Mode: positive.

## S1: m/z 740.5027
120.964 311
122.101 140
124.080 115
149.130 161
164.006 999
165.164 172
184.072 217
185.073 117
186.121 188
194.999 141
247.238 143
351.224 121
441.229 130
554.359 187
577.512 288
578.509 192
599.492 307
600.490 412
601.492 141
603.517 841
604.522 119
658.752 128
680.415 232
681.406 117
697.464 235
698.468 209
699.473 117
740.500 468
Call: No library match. No formula scored well. By mass alone: 165.164 C12H21+. Eluted at 564 s.

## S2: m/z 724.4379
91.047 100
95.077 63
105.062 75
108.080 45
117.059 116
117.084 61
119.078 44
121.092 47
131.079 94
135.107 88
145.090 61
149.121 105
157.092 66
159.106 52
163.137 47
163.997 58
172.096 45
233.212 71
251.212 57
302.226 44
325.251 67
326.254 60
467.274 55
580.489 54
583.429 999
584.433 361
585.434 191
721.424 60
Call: Tentative composition C35H67NO12P+. Eluted at 571 s.

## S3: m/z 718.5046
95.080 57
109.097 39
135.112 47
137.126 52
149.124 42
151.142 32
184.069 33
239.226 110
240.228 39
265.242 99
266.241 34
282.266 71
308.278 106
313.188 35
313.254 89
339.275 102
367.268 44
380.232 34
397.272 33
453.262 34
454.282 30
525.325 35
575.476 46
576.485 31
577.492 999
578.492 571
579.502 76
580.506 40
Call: Tentative composition C38H73NO9P+. Eluted at 576 s.
Peak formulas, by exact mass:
- 575.476 = C33H68O5P+
- 577.492 = C33H70O5P+
- 578.492 = C32H69NO5P+

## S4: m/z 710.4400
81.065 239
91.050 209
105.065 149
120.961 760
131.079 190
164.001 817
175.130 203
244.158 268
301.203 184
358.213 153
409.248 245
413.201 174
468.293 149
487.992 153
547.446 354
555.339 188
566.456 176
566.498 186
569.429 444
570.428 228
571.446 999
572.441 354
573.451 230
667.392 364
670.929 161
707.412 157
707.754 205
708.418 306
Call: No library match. No formula scored well. By mass alone: 105.065 C3H9N2O2+. Eluted at 577 s.

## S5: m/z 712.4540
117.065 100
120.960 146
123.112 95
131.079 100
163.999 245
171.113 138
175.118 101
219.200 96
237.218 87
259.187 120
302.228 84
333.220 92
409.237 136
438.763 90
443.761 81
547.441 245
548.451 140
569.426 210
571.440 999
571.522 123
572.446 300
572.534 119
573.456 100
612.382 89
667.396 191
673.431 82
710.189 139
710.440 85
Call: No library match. No formula scored well. Precursor loses C2H7N to 667.396. By mass alone: 117.065 C4H9N2O2+. Eluted at 579 s.

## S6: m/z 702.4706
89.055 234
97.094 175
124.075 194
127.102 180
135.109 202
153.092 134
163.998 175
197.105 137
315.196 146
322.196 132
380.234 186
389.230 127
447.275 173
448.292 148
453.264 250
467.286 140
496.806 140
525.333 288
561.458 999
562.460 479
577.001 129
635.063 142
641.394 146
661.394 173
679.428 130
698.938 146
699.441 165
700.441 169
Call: Tentative composition C37H69NO9P+. Eluted at 610 s.

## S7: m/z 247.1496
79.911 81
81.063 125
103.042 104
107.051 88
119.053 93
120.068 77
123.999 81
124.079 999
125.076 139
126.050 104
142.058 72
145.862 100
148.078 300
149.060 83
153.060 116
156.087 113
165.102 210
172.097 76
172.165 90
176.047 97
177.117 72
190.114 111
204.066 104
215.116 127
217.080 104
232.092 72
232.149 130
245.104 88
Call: The ion at 124.079 would be the monomer if this is a proton-bound dimer. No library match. No formula scored well. Precursor loses C3H9NO2 to 156.087. Eluted at 618 s.

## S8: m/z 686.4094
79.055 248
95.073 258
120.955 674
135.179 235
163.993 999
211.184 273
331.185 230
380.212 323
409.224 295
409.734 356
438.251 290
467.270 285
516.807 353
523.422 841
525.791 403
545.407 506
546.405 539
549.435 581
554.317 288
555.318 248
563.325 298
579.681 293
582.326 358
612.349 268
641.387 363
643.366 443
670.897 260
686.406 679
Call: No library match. No formula scored well. Precursor loses CH3NO to 641.387. Eluted at 632 s.

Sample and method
Listed for the study as a whole: Staphylococcus aureus, Staphylococcus haemolyticus, Acinetobacter pittii, Pantoea conspicua
Instrument: maXis
Sample metadata: method: C18 reversed phase, positive mode, maXis Impact; extract: 50% methanol; material: bacterial isolate extract
Study: Metabolome vs Metagenome Project
Keywords: Bacteria, ISS
